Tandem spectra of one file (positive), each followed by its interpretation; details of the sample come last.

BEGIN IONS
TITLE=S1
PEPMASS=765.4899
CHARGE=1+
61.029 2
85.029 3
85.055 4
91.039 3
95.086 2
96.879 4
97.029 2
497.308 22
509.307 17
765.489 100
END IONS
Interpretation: Small ions: 97.029 C5H5O2+, 95.086 C7H11+, 91.039 C3H7O3+, 85.029 C4H5O2+. Elutes at 14.0 min.

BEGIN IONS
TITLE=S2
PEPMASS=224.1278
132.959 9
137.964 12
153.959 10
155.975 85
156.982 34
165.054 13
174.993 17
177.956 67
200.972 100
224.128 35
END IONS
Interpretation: Tentative composition C12H18NO3+. The call may need more than this one scan. Much of the strong signal is not assigned to this ion. Elutes at 14.1 min.

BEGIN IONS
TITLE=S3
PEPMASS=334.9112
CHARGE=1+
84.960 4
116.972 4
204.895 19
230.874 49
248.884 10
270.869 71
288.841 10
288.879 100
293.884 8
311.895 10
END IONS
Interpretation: Likely inorganic or metal-containing ion. Elutes at 14.2 min.

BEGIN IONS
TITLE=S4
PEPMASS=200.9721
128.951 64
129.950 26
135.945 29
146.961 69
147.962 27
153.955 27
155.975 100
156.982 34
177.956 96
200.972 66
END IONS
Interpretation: Probably not a sample metabolite as such: iron adduct ion, FeC6H6N2ONa+. Elutes at 14.2 min.

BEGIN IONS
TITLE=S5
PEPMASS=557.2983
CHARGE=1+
57.071 36 C4H9+
71.086 30 C5H11+
81.070 18 C6H9+
83.086 16 C6H11+
85.102 23 C6H13+
95.086 30 C7H11+
109.102 18 C8H13+
123.117 8 C9H15+
239.237 33 C16H31O+
313.273 100 C19H37O3+
END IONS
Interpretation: Probably SQMG 16:0, C25H48O11S, as [M+H]+. Elutes at 14.3 min.

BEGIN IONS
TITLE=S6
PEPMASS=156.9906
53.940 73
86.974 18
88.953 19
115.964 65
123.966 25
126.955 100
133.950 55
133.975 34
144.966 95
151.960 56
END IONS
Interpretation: Likely inorganic or metal-containing ion. Elutes at 15.6 min.

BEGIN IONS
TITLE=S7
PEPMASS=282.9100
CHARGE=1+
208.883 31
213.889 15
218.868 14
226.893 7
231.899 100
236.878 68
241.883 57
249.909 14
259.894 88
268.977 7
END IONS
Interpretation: Likely inorganic or metal-containing ion. Elutes at 16.5 min.

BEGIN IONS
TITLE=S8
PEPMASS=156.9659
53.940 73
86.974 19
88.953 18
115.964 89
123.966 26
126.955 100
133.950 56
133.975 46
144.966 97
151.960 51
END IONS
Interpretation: Likely inorganic or metal-containing ion. Elutes at 16.8 min.

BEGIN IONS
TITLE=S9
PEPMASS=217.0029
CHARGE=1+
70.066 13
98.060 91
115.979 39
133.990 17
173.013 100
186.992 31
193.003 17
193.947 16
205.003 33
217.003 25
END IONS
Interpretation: Probably not a sample metabolite as such: iron adduct ion, FeC6H11NO4+. Elutes at 16.9 min.

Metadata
Source given for the study: environmental samples
MS platform: QExactive+
Sample: material: seawater DOM extract (SPE PPL) mixed with algal extract; treatment: algal extract only
Study: DOM LCMS Interlab Ring Trial - Lab 9
